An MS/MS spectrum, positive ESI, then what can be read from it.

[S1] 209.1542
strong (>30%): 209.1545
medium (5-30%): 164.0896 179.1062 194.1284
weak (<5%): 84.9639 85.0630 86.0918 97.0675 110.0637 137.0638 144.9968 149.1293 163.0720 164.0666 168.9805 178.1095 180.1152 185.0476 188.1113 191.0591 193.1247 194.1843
Best ion formula, uncertain: C13H21O2+. Retention time: 3.7 min.

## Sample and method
Source given for the study: Escherichia coli
MS platform: maXis 4G
Study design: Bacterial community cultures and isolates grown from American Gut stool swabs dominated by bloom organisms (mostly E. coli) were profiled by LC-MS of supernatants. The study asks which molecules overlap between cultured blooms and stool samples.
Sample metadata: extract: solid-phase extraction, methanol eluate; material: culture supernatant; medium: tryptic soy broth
Dataset: AMG Bloom Attack
Tags: bacteria, cultures, bloom
Accession: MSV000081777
